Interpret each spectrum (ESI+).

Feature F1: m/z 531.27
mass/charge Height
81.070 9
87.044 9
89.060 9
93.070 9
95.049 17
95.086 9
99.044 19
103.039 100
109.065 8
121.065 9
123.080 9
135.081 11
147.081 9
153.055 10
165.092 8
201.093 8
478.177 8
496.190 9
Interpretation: By mass alone: 153.055 C8H9O3+, 135.081 C9H11O+, 123.080 C8H11O+, 121.065 C8H9O+, 109.065 C7H9O+, 103.039 C4H7O3+, 99.044 C5H7O2+, 95.086 C7H11+, 95.049 C6H7O+, 93.070 C7H9+, 89.060 C4H9O2+, 87.044 C4H7O2+, 81.070 C6H9+. Eluted at 268 s.

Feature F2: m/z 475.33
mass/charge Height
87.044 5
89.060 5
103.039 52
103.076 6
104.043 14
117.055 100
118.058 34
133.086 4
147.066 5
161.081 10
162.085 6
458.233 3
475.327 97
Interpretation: By mass alone: 161.081 C7H13O4+, 147.066 C6H11O4+, 117.055 C5H9O3+, 103.076 C5H11O2+, 103.039 C4H7O3+, 89.060 C4H9O2+. Eluted at 281 s.

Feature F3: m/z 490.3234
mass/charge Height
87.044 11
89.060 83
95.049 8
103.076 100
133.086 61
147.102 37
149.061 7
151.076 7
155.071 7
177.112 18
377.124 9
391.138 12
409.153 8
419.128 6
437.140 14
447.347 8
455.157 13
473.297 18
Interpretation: By mass alone: 155.071 C8H11O3+, 147.102 C7H15O3+, 133.086 C6H13O3+, 103.076 C5H11O2+, 95.049 C6H7O+, 89.060 C4H9O2+, 87.044 C4H7O2+. Eluted at 280 s.

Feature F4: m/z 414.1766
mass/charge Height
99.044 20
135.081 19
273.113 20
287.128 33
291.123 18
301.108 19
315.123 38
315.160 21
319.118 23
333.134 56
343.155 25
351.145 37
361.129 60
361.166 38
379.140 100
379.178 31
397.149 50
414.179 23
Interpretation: By mass alone: 135.081 C9H11O+, 99.044 C5H7O2+. Eluted at 272 s.

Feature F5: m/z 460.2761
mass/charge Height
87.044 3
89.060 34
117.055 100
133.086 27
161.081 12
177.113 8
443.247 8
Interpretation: By mass alone: 161.081 C7H13O4+, 133.086 C6H13O3+, 117.055 C5H9O3+, 89.060 C4H9O2+. Eluted at 275 s.

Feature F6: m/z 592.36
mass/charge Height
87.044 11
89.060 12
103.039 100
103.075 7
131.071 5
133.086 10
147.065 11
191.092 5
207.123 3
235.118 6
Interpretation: By mass alone: 147.065 C6H11O4+, 133.086 C6H13O3+, 131.071 C6H11O3+, 103.075 C5H11O2+, 103.039 C4H7O3+, 89.060 C4H9O2+, 87.044 C4H7O2+. Eluted at 277 s.

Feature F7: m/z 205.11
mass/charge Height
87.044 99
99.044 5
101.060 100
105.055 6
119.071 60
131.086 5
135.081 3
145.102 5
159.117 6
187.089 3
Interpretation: By mass alone: 159.117 C12H15+. Eluted at 270 s.

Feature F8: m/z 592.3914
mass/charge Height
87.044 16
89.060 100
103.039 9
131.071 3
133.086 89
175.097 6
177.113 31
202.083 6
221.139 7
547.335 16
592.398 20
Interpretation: By mass alone: 133.086 C6H13O3+, 103.039 C4H7O3+, 89.060 C4H9O2+, 87.044 C4H7O2+. Eluted at 267 s.

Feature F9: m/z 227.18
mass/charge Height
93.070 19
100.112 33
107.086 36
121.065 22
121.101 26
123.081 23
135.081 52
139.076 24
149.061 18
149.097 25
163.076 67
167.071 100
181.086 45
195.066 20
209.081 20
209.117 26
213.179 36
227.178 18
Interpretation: By mass alone: 121.101 C9H13+, 107.086 C8H11+, 93.070 C7H9+. Eluted at 282 s.

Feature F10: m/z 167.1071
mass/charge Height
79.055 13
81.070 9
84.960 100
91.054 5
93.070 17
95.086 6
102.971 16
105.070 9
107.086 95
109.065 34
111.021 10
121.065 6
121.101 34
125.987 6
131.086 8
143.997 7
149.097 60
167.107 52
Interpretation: By mass alone: 149.097 C10H13O+, 121.101 C9H13+, 121.065 C8H9O+, 109.065 C7H9O+, 107.086 C8H11+, 105.070 C8H9+, 95.086 C7H11+, 93.070 C7H9+, 91.054 C7H7+, 81.070 C6H9+, 79.055 C6H7+. Eluted at 277 s.

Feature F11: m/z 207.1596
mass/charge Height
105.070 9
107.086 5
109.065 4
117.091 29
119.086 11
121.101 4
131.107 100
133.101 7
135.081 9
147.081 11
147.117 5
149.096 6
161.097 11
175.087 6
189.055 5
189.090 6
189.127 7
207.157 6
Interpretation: By mass alone: 131.107 C7H15O2+, 117.091 C6H13O2+. Eluted at 279 s.

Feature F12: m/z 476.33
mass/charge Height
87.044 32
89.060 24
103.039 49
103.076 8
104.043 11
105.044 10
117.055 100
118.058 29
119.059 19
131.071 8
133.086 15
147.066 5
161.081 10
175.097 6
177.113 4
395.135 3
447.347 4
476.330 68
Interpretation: By mass alone: 161.081 C7H13O4+, 133.086 C6H13O3+, 131.071 C6H11O3+, 117.055 C5H9O3+, 103.076 C5H11O2+, 103.039 C4H7O3+, 89.060 C4H9O2+, 87.044 C4H7O2+. Eluted at 281 s.

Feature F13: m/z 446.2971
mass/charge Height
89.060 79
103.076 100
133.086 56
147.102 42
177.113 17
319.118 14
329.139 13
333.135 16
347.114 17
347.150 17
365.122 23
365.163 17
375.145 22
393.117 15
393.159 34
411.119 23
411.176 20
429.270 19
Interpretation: By mass alone: 147.102 C7H15O3+, 133.086 C6H13O3+, 103.076 C5H11O2+, 89.060 C4H9O2+. Eluted at 268 s.

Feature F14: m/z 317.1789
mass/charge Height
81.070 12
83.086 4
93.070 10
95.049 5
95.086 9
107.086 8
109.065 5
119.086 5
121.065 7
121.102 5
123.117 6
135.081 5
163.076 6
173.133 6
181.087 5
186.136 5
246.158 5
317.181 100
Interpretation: By mass alone: 173.133 C13H17+, 123.117 C9H15+, 121.102 C9H13+, 119.086 C9H11+, 109.065 C7H9O+, 107.086 C8H11+, 95.086 C7H11+, 95.049 C6H7O+, 93.070 C7H9+, 83.086 C6H11+, 81.070 C6H9+. Eluted at 269 s.

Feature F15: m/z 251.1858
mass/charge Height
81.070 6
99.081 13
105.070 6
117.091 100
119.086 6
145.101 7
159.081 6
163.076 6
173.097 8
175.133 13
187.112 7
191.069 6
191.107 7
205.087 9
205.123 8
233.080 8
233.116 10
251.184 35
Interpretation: By mass alone: 117.091 C6H13O2+. Eluted at 280 s.

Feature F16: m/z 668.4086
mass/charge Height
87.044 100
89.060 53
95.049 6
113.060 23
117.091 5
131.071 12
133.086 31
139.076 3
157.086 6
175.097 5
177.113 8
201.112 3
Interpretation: By mass alone: 157.086 C8H13O3+, 133.086 C6H13O3+, 131.071 C6H11O3+, 113.060 C6H9O2+, 95.049 C6H7O+, 89.060 C4H9O2+, 87.044 C4H7O2+. Eluted at 271 s.

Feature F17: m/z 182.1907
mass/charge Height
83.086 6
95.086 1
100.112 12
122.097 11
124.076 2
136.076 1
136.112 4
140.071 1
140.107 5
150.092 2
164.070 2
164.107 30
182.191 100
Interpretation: By mass alone: 100.112 C6H14N+, 83.086 C6H11+. Eluted at 283 s.

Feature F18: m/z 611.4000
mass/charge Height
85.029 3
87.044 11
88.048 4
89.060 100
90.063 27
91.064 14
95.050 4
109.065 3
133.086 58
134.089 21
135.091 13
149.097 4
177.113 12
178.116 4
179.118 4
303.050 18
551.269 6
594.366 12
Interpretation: By mass alone: 133.086 C6H13O3+, 89.060 C4H9O2+, 87.044 C4H7O2+. Eluted at 277 s.

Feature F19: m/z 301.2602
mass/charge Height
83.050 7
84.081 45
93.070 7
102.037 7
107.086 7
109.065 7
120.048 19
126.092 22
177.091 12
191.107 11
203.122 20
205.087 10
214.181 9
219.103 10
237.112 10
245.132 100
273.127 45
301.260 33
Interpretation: By mass alone: 126.092 C7H12NO+, 107.086 C8H11+, 93.070 C7H9+, 84.081 C5H10N+, 83.050 C5H7O+. Eluted at 273 s.

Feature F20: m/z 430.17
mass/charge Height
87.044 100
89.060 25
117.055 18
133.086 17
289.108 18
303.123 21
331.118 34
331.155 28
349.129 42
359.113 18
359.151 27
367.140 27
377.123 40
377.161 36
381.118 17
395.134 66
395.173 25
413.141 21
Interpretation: By mass alone: 133.086 C6H13O3+, 117.055 C5H9O3+, 89.060 C4H9O2+, 87.044 C4H7O2+. Eluted at 272 s.

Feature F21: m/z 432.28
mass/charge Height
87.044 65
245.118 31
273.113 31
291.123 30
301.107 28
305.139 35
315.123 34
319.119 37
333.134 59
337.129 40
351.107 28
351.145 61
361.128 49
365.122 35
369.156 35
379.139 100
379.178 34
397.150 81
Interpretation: By mass alone: 87.044 C4H7O2+. Eluted at 274 s.

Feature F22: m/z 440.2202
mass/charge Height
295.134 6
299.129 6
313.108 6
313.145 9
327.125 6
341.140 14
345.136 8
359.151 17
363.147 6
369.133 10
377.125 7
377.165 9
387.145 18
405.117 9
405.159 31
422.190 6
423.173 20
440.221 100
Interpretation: Unassigned. Eluted at 278 s.

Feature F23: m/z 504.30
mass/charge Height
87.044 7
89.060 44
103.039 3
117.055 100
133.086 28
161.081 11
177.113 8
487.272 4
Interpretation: By mass alone: 161.081 C7H13O4+, 133.086 C6H13O3+, 117.055 C5H9O3+, 89.060 C4H9O2+, 87.044 C4H7O2+. Eluted at 284 s.

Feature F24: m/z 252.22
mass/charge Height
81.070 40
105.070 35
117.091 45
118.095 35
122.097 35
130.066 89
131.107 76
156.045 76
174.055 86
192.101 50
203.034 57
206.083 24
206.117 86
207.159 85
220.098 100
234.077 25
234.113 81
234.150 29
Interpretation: Not annotated. Eluted at 279 s.

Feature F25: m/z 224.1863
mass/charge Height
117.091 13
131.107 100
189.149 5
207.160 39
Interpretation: No confident match or formula. Eluted at 273 s.

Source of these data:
Source given for the study: environmental samples
Acquired on: Q Exactive
Study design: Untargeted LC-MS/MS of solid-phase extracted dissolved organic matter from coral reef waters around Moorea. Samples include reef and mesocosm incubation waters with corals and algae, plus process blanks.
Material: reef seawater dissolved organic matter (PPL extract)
Setting: coral reef, Moorea
Extract: solid-phase extraction (PPL)
Project: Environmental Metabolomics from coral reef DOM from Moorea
